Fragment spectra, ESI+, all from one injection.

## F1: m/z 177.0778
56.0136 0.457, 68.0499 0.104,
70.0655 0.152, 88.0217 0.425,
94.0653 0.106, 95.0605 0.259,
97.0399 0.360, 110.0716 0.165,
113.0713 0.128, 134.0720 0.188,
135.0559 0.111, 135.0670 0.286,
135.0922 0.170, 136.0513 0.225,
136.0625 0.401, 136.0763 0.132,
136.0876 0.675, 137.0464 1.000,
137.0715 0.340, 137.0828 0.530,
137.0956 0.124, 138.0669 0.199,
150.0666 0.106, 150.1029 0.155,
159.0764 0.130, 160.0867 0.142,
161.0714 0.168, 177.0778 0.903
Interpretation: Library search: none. Formula: undetermined. Mass differences fit HCN to 150.0666, C2H2O to 135.0670, HNCO to 134.0720. By mass alone: 137.0828 C6H9N4+, 137.0464 C5H5N4O+, 136.0763 C8H10NO+, 136.0625 C5H6N5+, 135.0670 C6H7N4+, 134.0720 C7H8N3+, 113.0713 C5H9N2O+, 110.0716 C5H8N3+, 97.0399 C4H5N2O+, 95.0605 C5H7N2+, 94.0653 C6H8N+, 70.0655 C4H8N+, 68.0499 C4H6N+, 56.0136 C2H2NO+. Often a marker: 136.0625 (protonated adenine), 110.0716 (histidine immonium), 70.0655 (proline immonium); isomers are possible. Retention time: 6.2 min.

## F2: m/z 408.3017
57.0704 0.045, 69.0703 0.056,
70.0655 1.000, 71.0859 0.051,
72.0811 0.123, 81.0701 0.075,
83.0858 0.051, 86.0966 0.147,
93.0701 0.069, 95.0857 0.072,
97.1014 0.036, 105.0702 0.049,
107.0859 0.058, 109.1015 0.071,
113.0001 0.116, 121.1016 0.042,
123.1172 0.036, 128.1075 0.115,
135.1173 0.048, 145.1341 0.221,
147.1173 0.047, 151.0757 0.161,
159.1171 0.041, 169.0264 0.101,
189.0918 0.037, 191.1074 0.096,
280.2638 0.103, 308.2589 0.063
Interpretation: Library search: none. Candidate ion formulas, none certain: C26H38N3O+, score 0.10. By mass alone: 145.1341 C7H17N2O+, 128.1075 C7H14NO+, 109.1015 C8H13+, 107.0859 C8H11+, 95.0857 C7H11+, 93.0701 C7H9+, 86.0966 C5H12N+, 83.0858 C6H11+, 81.0701 C6H9+, 72.0811 C4H10N+, 71.0859 C5H11+, 70.0655 C4H8N+, 69.0703 C5H9+. Often a marker: 70.0655 (proline immonium); isomers are possible. Retention time: 5.6 min.

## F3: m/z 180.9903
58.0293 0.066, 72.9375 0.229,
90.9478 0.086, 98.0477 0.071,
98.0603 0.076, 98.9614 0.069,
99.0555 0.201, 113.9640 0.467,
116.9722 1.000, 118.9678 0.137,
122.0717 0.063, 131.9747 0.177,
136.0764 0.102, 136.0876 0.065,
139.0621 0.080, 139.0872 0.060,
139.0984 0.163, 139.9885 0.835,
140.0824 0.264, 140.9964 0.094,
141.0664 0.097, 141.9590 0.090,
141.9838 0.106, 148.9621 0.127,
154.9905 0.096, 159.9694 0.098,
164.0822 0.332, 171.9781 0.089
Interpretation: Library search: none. Formula: undetermined. By mass alone: 58.0293 C2H4NO+. Retention time: 6.1 min.

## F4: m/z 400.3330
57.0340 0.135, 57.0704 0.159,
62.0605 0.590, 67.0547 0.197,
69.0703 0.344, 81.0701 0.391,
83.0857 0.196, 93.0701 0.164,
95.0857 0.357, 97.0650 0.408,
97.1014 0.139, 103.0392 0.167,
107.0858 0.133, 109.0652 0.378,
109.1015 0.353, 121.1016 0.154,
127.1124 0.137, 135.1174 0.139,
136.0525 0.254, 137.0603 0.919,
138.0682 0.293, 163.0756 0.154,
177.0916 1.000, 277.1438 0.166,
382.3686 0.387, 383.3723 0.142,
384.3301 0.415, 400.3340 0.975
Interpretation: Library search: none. Formula: undetermined. By mass alone: 137.0603 C8H9O2+, 135.1174 C10H15+, 127.1124 C8H15O+, 121.1016 C9H13+, 109.1015 C8H13+, 109.0652 C7H9O+, 107.0858 C8H11+, 103.0392 C4H7O3+, 97.1014 C7H13+, 97.0650 C6H9O+, 95.0857 C7H11+, 93.0701 C7H9+, 83.0857 C6H11+, 81.0701 C6H9+, 69.0703 C5H9+, 67.0547 C5H7+, 62.0605 C2H8NO+, 57.0704 C4H9+, 57.0340 C3H5O+. Retention time: 5.8 min.

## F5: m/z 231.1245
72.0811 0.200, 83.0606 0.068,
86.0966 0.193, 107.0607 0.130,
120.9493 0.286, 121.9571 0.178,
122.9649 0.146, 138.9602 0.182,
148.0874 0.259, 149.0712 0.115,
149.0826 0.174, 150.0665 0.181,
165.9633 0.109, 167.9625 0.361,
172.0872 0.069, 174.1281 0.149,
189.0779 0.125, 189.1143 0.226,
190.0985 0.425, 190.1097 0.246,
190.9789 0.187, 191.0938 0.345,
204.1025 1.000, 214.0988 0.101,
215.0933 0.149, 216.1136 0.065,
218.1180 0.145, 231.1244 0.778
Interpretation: Best ion formula, uncertain: C12H15N4O+. This spectrum alone may not be enough to confirm it. Retention time: 6.6 min.

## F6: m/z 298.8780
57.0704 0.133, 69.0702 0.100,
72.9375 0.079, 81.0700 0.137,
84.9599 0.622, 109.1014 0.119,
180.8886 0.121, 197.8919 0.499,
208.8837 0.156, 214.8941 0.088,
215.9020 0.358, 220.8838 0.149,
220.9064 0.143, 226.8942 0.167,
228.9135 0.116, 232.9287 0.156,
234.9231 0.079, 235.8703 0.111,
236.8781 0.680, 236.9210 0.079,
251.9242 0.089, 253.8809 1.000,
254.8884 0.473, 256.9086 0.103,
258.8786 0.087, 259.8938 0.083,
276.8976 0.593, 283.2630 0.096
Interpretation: Likely inorganic or metal-containing ion. (p = 0.80). Retention time: 8.2 min.

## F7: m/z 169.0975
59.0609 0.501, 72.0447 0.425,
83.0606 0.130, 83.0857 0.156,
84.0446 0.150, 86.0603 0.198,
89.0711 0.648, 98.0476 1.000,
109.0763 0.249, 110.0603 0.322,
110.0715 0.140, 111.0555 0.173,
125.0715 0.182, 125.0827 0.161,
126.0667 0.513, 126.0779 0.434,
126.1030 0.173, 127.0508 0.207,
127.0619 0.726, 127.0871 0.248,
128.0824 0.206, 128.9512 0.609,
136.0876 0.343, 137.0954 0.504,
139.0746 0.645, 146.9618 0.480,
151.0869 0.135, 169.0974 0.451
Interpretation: Best ion formula, uncertain: C8H13N2O2+. Retention time: 7.6 min.

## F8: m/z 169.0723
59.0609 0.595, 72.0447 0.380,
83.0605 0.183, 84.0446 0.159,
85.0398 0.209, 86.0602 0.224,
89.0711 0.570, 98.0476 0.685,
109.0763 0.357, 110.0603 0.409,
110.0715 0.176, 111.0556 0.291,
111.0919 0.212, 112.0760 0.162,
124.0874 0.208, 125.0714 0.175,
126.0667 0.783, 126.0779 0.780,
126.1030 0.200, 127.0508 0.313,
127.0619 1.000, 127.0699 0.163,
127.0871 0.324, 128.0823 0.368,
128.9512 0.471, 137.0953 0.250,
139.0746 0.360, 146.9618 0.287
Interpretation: Likely formula C6H8N4O2 ([M+H]+, ion C6H9N4O2+). Retention time: 7.6 min.

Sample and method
Organism: Mus musculus
Instrument: Q-Exactive
Material: feces
Dataset: assorted dataset
